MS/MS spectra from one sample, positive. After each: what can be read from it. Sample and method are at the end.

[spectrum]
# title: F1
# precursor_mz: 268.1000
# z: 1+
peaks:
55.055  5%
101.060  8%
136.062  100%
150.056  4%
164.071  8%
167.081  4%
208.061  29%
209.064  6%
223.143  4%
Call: Fragments with one fitting formula: 101.060 C5H9O2+. No formula scored well. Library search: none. It comes off at 22 s.

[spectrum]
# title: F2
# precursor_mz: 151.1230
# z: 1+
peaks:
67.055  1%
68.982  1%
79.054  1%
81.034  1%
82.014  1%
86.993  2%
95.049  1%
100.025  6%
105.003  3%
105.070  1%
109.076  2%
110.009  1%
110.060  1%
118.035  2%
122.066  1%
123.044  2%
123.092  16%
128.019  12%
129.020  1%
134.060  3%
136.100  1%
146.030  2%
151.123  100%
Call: The ion is C9H15N2+. A better scan would help confirm this. It comes off at 26 s.

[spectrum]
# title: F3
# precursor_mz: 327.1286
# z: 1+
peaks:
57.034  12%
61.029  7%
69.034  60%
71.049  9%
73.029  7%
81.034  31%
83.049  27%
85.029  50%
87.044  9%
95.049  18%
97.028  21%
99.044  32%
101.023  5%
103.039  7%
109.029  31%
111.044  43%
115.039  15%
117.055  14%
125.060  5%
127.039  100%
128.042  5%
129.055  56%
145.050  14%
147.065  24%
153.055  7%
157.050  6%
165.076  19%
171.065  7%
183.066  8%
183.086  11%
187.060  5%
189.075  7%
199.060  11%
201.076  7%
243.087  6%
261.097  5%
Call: The ion is C12H23O10+. Class: Fatty Acyls. Estimated probability 1.00. It comes off at 20 s.
Chance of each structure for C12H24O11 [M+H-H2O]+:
  maltitol, OCC(O)C(O)C(OC1OC(CO)C(O)C(O)C1O)C(O)CO 0.28
  alpha-Galf-(1->2)-Gal-OH, OCC(O)C(O)C(O)C(CO)OC1OC(C(O)CO)C(O)C1O 0.03
  none of these 0.69
Fragment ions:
  57.034: C3H5O+
  61.029: C2H5O2+
  69.034: C4H5O+
  71.049: C4H7O+
  73.029: C3H5O2+
  81.034: C5H5O+
  83.049: C5H7O+
  85.029: C4H5O2+
  87.044: C4H7O2+
  95.049: C6H7O+
  97.028: C5H5O2+
  99.044: C5H7O2+
  101.023: C4H5O3+
  103.039: C4H7O3+
  109.029: C6H5O2+
  111.044: C6H7O2+
  115.039: C5H7O3+
  117.055: C5H9O3+
  125.060: C7H9O2+
  127.039: C6H7O3+
  129.055: C6H9O3+
  145.050: C6H9O4+
  147.065: C6H11O4+
  153.055: C8H9O3+
  157.050: C7H9O4+
  165.076: C6H13O5+
  171.065: C8H11O4+
  183.066: C9H11O4+
  183.086: C6H15O6+
  189.075: C8H13O5+
  199.060: C9H11O5+
  201.076: C9H13O5+
  243.087: C11H15O6+
  261.097: C11H17O7+

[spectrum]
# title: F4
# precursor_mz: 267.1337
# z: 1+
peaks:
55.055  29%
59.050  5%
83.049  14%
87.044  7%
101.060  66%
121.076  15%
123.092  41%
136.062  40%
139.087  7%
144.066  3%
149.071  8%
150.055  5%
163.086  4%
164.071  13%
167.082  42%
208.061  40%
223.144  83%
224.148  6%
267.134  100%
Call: Tentative composition C13H19N2O4+. Another ion of the same compound would help confirm this. Estimated probability 0.87. It comes off at 25 s.
Fragment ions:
  55.055: C4H7+
  59.050: C3H7O+
  83.049: C5H7O+
  87.044: C4H7O2+
  101.060: C5H9O2+
  121.076: C7H9N2+
  123.092: C7H11N2+
  139.087: C7H11N2O+
  144.066: C6H10NO3+
  149.071: C8H9N2O+
  150.055: C8H8NO2+
  163.086: C9H11N2O+
  164.071: C9H10NO2+
  167.082: C8H11N2O2+
  208.061: C10H10NO4+
  223.144: C12H19N2O2+
  267.134: C13H19N2O4+ precursor

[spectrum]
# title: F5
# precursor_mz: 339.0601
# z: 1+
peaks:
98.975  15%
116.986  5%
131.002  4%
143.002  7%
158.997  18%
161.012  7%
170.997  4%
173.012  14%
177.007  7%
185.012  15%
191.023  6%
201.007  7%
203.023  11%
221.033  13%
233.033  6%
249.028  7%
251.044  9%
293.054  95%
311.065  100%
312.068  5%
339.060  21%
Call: Likely metal adduct ion. Estimated probability 0.72. It comes off at 17 s.

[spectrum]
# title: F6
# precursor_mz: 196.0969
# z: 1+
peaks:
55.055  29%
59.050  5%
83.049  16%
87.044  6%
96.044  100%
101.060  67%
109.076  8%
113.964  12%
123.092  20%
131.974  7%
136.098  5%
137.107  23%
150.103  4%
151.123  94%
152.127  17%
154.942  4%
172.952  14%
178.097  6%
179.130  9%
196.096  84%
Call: C10H14NO3+; most likely C10H13NO3 as [M+H]+. No structure assigned. Estimated probability 0.74. It comes off at 25 s.
Chance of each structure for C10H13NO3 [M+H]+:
  5-(4-oxo-1-pyridinyl)pentanoic acid, O=C(O)CCCCn1ccc(=O)cc1 0.10
  none of these 0.90
Fragment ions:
  55.055: C4H7+
  59.050: C3H7O+
  83.049: C5H7O+
  87.044: C4H7O2+
  96.044: C5H6NO+
  101.060: C5H9O2+
  196.096: C10H14NO3+ precursor

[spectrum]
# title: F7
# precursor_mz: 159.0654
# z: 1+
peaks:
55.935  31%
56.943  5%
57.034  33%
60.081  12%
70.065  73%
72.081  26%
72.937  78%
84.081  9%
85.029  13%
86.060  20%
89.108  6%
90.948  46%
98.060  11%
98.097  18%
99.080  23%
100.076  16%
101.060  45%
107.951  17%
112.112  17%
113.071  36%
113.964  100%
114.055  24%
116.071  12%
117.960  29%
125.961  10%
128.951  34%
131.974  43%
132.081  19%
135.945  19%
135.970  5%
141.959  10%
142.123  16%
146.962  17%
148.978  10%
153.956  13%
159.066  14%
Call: Fragments with one fitting formula: 114.055 C5H8NO2+, 113.071 C5H9N2O+, 101.060 C5H9O2+, 99.080 C6H11O+, 98.060 C5H8NO+, 86.060 C4H8NO+, 85.029 C4H5O2+, 57.034 C3H5O+. No formula scored well. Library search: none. It comes off at 26 s.

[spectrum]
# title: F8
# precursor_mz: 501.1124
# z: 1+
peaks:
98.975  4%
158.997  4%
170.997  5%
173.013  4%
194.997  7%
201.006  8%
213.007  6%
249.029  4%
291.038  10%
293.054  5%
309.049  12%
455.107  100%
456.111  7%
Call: Likely metal adduct ion. Estimated probability 0.56. It comes off at 18 s.

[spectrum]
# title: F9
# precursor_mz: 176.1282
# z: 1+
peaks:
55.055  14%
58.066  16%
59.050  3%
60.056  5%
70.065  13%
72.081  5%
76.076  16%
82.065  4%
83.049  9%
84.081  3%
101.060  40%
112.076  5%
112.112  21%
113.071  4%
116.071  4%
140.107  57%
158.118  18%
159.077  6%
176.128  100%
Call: Tentatively 5-(2-hydroxypropylamino)pentanoic acid, CC(O)CNCCCCC(=O)O (C8H17NO3, [M+H]+). Estimated probability 0.65. It comes off at 20 s.
Chance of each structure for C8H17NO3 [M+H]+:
  5-(2-hydroxypropylamino)pentanoic acid, CC(O)CNCCCCC(=O)O 0.65
  none of these 0.35
Fragment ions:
  55.055: C4H7+
  58.066: C3H8N+
  59.050: C3H7O+
  70.065: C4H8N+
  72.081: C4H10N+
  76.076: C3H10NO+
  82.065: C5H8N+
  83.049: C5H7O+
  84.081: C5H10N+
  101.060: C5H9O2+
  112.076: C6H10NO+
  112.112: C7H14N+
  116.071: C5H10NO2+
  140.107: C8H14NO+
  158.118: C8H16NO2+
  176.128: C8H18NO3+ precursor

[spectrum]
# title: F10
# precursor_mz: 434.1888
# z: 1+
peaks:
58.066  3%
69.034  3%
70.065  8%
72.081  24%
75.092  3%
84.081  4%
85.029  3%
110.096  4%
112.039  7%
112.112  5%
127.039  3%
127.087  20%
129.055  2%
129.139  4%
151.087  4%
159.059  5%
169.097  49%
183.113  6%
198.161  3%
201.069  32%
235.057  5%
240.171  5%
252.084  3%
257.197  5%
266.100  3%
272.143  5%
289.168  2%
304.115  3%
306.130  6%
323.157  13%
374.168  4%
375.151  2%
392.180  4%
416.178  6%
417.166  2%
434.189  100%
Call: C17H32N5O4S2+; most likely C17H31N5O4S2 as [M+H]+. No structure assigned. Class: Carboxylic acids and derivatives. Estimated probability 0.87. It comes off at 23 s.
Fragment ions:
  58.066: C3H8N+
  69.034: C4H5O+
  70.065: C4H8N+
  72.081: C4H10N+
  75.092: C3H11N2+
  84.081: C5H10N+
  85.029: C4H5O2+
  110.096: C7H12N+
  112.039: C5H6NO2+
  112.112: C7H14N+
  127.039: C6H7O3+
  127.087: C6H11N2O+
  129.055: C6H9O3+
  129.139: C7H17N2+
  151.087: C8H11N2O+
  159.059: C6H11N2OS+
  169.097: C8H13N2O2+
  183.113: C9H15N2O2+
  198.161: C10H20N3O+
  240.171: C12H22N3O2+
  257.197: C12H25N4O2+
  266.100: C9H20N3O2S2+
  272.143: C12H22N3O2S+
  289.168: C12H25N4O2S+
  304.115: C12H22N3O2S2+
  306.130: C12H24N3O2S2+
  323.157: C12H27N4O2S2+
  374.168: C15H28N5O2S2+
  375.151: C15H27N4O3S2+
  392.180: C15H30N5O3S2+
  416.178: C17H30N5O3S2+
  434.189: C17H32N5O4S2+ precursor

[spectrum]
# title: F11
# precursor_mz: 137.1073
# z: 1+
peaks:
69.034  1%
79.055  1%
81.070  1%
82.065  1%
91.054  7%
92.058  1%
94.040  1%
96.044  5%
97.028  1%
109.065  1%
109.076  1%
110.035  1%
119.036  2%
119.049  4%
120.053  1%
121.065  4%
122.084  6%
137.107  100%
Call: C8H13N2+; most likely C8H12N2 as [M+H]+. No structure assigned. It comes off at 23 s.

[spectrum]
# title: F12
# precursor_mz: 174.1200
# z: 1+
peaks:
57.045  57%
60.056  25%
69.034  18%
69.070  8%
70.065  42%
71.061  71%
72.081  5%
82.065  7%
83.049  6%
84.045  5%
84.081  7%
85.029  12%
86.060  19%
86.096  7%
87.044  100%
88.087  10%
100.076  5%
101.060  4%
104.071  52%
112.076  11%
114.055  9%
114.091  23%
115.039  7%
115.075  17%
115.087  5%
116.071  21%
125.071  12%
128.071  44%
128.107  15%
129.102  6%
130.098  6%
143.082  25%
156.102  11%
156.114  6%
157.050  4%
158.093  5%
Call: No formula scored well. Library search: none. It comes off at 22 s.

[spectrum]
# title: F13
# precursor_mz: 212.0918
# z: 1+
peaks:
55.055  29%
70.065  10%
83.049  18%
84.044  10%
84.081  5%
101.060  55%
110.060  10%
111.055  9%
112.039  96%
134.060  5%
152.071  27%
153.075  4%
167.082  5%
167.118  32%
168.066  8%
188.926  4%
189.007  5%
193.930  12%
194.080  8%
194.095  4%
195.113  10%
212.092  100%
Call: C10H14NO4+; most likely C10H13NO4 as [M+H]+. No structure assigned. Estimated probability 0.82. It comes off at 27 s.
Fragment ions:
  55.055: C4H7+
  70.065: C4H8N+
  83.049: C5H7O+
  84.044: C4H6NO+
  84.081: C5H10N+
  101.060: C5H9O2+
  110.060: C6H8NO+
  112.039: C5H6NO2+
  134.060: C8H8NO+
  152.071: C8H10NO2+
  168.066: C8H10NO3+
  212.092: C10H14NO4+ precursor

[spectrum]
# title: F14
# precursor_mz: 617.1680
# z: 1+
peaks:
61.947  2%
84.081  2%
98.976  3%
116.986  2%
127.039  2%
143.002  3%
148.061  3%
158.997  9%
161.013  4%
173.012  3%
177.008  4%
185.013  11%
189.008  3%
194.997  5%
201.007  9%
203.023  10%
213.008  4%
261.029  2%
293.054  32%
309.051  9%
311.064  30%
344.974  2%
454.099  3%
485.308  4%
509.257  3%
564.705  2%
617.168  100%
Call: Fragments with one fitting formula: 148.061 C5H10NO4+, 84.081 C5H10N+. No formula scored well. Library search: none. It comes off at 16 s.

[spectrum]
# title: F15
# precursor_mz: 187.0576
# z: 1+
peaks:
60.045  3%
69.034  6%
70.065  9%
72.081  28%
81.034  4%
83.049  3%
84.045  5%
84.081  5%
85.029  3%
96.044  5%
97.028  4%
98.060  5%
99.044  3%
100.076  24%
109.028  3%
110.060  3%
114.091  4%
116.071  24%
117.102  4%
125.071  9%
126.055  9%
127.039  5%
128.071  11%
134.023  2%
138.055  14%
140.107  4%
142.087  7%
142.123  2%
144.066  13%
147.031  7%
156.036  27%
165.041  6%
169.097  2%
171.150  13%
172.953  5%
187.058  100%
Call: Fragments with one fitting formula: 110.060 C6H8NO+, 96.044 C5H6NO+, 84.045 C4H6NO+. No formula scored well. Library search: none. It comes off at 19 s.

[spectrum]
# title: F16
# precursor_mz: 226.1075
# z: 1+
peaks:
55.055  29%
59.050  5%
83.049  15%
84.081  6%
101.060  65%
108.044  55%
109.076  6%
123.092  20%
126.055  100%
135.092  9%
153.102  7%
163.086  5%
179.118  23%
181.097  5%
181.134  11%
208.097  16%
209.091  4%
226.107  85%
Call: C11H16NO4+; most likely C11H15NO4 as [M+H]+. No structure assigned. Estimated probability 0.80. It comes off at 22 s.
Chance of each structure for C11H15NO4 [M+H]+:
  5-(3-hydroxy-2-methyl-4-oxo-1-pyridinyl)pentanoic acid, Cc1c(O)c(=O)ccn1CCCCC(=O)O 0.24
  none of these 0.76
Fragment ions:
  55.055: C4H7+
  59.050: C3H7O+
  83.049: C5H7O+
  84.081: C5H10N+
  101.060: C5H9O2+
  108.044: C6H6NO+
  126.055: C6H8NO2+
  208.097: C11H14NO3+
  226.107: C11H16NO4+ precursor

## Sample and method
Organism or sample type: Rattus norvegicus
Instrument: Q Exactive
Preparation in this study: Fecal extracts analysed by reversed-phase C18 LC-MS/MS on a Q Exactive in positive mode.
Setting: normal light-dark cycle
Material: feces
Treatment: prebiotic diet
Dataset: ONR Primary - Rat - fecal
MassIVE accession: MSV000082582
